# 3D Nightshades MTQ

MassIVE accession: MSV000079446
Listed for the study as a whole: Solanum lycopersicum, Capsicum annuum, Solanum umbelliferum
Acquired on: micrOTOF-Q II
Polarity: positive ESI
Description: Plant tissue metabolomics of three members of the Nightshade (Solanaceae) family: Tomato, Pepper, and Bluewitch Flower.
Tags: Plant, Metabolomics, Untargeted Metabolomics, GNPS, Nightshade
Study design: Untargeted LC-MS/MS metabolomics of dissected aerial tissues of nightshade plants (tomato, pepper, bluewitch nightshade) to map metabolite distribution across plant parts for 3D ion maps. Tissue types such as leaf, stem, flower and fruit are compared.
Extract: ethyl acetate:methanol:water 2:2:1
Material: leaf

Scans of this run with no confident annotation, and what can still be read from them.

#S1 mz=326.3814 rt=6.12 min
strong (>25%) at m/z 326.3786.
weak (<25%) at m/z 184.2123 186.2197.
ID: [M]+ of C22H48N; a weak lead is Didecyl-dimethylammonium, CCCCCCCCCC[N+](C)(C)CCCCCCCCCC or something close to it. This scan alone may not settle the call.
Ranked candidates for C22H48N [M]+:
0.57 Didecyl-dimethylammonium, CCCCCCCCCC[N+](C)(C)CCCCCCCCCC
0.43 other
Peaks:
326.3786 = C22H48N+ precursor
186.2197 = C12H28N+

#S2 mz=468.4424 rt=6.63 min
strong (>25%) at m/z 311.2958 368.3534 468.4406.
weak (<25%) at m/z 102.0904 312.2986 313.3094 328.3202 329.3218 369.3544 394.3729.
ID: [M+H]+ of C29H57NO3; a weak lead is CCCCCCCCCCCCCCCCCC(=O)OCCN1C(C)(C)CC(O)CC1(C)C or something close to it. Likely class: Fatty Acyls.
Ranked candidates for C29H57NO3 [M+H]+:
0.63 CCCCCCCCCCCCCCCCCC(=O)OCCN1C(C)(C)CC(O)CC1(C)C
0.37 other
Peaks:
468.4406 = C29H58NO3+ precursor
368.3534 = C23H46NO2+
328.3202 = C20H42NO2+
311.2958 = C20H39O2+
102.0904 = C5H12NO+

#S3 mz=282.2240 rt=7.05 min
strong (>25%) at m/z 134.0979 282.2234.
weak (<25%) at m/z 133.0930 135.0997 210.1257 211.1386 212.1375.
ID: Tentatively N-phenyl-4-(2,4,4-trimethylpentan-2-yl)aniline, CC(C)(C)CC(C)(C)c1ccc(Nc2ccccc2)cc1 (C20H27N, [M+H]+). Likely class: Benzene and substituted derivatives.
Ranked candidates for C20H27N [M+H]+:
0.57 N-phenyl-4-(2,4,4-trimethylpentan-2-yl)aniline, CC(C)(C)CC(C)(C)c1ccc(Nc2ccccc2)cc1
0.10 DBDPA, CC(C)(C)c1ccc(Nc2ccc(C(C)(C)C)cc2)cc1
0.06 4-(2-methylheptan-2-yl)-N-phenylaniline, CCCCCC(C)(C)c1ccc(Nc2ccccc2)cc1
0.27 other
Peaks:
282.2234 = C20H28N+ precursor
210.1257 = C15H16N+
134.0979 = C9H12N+

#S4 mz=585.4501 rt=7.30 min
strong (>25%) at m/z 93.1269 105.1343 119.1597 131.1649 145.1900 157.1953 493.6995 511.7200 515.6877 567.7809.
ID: The ion is C37H61O5+. This scan alone may not settle the call. Much of the strong signal is not assigned to this ion.

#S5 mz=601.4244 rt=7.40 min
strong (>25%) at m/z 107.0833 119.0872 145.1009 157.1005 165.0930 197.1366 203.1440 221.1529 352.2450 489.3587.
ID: Tentative composition C40H57O4+.
Peaks:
221.1529 = C14H21O2+
203.1440 = C14H19O+
165.0930 = C10H13O2+
157.1005 = C12H13+
145.1009 = C11H13+
119.0872 = C9H11+

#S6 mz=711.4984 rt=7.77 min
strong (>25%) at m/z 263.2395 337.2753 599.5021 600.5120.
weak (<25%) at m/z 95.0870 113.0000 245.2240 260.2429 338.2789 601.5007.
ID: [M+H]+ of C40H71O8P; a weak lead is CCCCCC=CCC=CCCCCCCCC(=O)OCC(COP(=O)(O)OC)OC(=O)CCCCCCCC=CCC=CCCCCC or something close to it. Likely class: Glycerophospholipids.
Ranked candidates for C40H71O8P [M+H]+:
0.53 CCCCCC=CCC=CCCCCCCCC(=O)OCC(COP(=O)(O)OC)OC(=O)CCCCCCCC=CCC=CCCCCC
0.08 CCC=CCC=CCC=CCCCCCCCCCC(=O)OC(COC(=O)CCCCCCCC=CCCCCCC)COP(=O)(O)OC
0.39 other
Peaks:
337.2753 = C21H37O3+
263.2395 = C18H31O+
245.2240 = C18H29+
113.0000 = CH6O4P+
95.0870 = C7H11+

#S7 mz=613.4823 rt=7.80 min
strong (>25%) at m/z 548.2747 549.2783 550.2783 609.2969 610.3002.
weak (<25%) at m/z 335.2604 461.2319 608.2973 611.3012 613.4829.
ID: Tentative composition C39H65O5+. Much of the strong signal is not assigned to this ion.

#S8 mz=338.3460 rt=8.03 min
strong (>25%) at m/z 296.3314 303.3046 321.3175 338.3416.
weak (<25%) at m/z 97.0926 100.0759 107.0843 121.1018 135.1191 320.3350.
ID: A weak lead: FA 22:1 amide, C22H43NO, [M+H]+. This scan alone may not settle the call.
Peaks:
338.3416 = C22H44NO+ precursor
321.3175 = C22H41O+
320.3350 = C22H42N+
303.3046 = C22H39+
296.3314 = C20H42N+
121.1018 = C9H13+
107.0843 = C8H11+
100.0759 = C5H10NO+

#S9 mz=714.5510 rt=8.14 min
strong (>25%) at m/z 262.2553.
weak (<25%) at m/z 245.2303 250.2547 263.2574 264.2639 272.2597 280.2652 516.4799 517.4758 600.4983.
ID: A weak lead: HexCer 34:2;O3, C40H75NO9, [M+H]+.
Peaks:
280.2652 = C18H34NO+
262.2553 = C18H32N+
250.2547 = C17H32N+

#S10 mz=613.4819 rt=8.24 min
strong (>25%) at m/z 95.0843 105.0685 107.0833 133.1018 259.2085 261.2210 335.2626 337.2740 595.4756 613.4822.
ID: Tentative composition C39H65O5+.
Peaks:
613.4822 = C39H65O5+ precursor
595.4756 = C39H63O4+
337.2740 = C21H37O3+
261.2210 = C18H29O+
259.2085 = C18H27O+
133.1018 = C10H13+
105.0685 = C8H9+
95.0843 = C7H11+

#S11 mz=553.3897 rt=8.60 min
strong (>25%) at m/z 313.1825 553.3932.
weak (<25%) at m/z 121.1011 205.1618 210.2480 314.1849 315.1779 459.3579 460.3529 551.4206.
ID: Tentative composition C30H58NaO5S+.
Ranked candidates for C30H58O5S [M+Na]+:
0.35 Didodecyl 3,3'-sulphinylbispropionate, CCCCCCCCCCCCOC(=O)CC[S+]([O-])CCC(=O)OCCCCCCCCCCCC
0.65 other
Peaks:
553.3932 = C30H58NaO5S+ precursor
459.3579 = C28H52NaOS+
205.1618 = C11H25OS+
121.1011 = C9H13+

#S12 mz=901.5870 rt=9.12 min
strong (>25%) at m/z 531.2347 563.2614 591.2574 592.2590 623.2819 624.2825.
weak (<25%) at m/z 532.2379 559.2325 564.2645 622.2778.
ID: Tentative composition C56H77N4O6+. This scan alone may not settle the call.
Ranked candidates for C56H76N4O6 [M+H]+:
0.12 C=CC1=C(C)C2=NC1=CC1=NC(=CC3=C(C)C4=C(O)C(OC)(C(=O)OC)C(=C5NC(=C2)C(C)C5CCC(=O)OCC=C(C)CCCC(C)CCCC(C)CCCC(C)C)C4=N3)C(CC)=C1C
0.88 other
Peaks:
623.2819 = C36H39N4O6+
591.2574 = C35H35N4O5+
563.2614 = C34H35N4O4+
559.2325 = C34H31N4O4+
531.2347 = C33H31N4O3+

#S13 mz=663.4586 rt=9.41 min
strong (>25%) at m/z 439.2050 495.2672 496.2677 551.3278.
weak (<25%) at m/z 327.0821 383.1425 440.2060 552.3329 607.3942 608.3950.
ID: Likely Tris(2,4-di-tert-butylphenyl)phosphate, CC(C)(C)c1ccc(OP(=O)(Oc2ccc(C(C)(C)C)cc2C(C)(C)C)Oc2ccc(C(C)(C)C)cc2C(C)(C)C)c(C(C)(C)C)c1 (C42H63O4P, [M+H]+). Likely class: Organic phosphoric acids and derivatives.
Ranked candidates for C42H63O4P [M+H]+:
0.84 Tris(2,4-di-tert-butylphenyl)phosphate, CC(C)(C)c1ccc(OP(=O)(Oc2ccc(C(C)(C)C)cc2C(C)(C)C)Oc2ccc(C(C)(C)C)cc2C(C)(C)C)c(C(C)(C)C)c1
0.16 other
Peaks:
607.3942 = C38H56O4P+
551.3278 = C34H48O4P+
495.2672 = C30H40O4P+
439.2050 = C26H32O4P+
383.1425 = C22H24O4P+

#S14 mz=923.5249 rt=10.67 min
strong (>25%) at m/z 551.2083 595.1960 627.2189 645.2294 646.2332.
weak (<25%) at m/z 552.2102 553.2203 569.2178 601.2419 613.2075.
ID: Tentative composition C55H72N4NaO7+. This ion alone may not settle the call.
Peaks:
627.2189 = C35H32N4NaO6+
613.2075 = C34H30N4NaO6+
595.1960 = C34H28N4NaO5+

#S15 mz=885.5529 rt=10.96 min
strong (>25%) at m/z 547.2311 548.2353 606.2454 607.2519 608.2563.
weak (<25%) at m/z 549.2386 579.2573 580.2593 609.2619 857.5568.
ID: Ion C55H73N4O6+, likely [M+H]+ of C55H72N4O6; structure open. Likely class: Tetrapyrroles and derivatives.
Ranked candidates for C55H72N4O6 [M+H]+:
0.30 C=CC1=C(C)C2=NC1=CC1=NC(=C(CC)C1=CO)C=c1[nH]c3c(c1C)C(=O)C(C(=O)OC)C=3C1=NC(=C2)C(C)C1CCC(=O)OCC=C(C)CCCC(C)CCCC(C)CCCC(C)C
0.07 C=CC1=C(C)C2=NC1=CC1=NC(=CC3=NC4=C(C5=NC(=C2)C(C)C5CCC(=O)OCC=C(C)CCCC(C)CCCC(C)CCCC(C)C)C(O)(C(=O)OC)C(=O)C4=C3C)C(CC)=C1C
0.04 C=CC1=C2C=C3N=C(C=c4[nH]c5c(c4C)C(=O)C(C(=O)OC)C=5C4=NC(=CC(=N2)C1=CO)C(C)C4CCC(=O)OCC=C(C)CCCC(C)CCCC(C)CCCC(C)C)C(CC)=C3C
0.59 other
Peaks:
857.5568 = C54H73N4O5+
607.2519 = C35H35N4O6+
579.2573 = C34H35N4O5+
547.2311 = C33H31N4O4+

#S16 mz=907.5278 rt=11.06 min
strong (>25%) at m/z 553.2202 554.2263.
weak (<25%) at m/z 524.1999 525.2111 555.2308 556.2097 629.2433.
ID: Ion C55H72N4NaO6+, likely [M+Na]+ of C55H72N4O6; structure open. Likely class: Tetrapyrroles and derivatives. This ion alone may not settle the call.
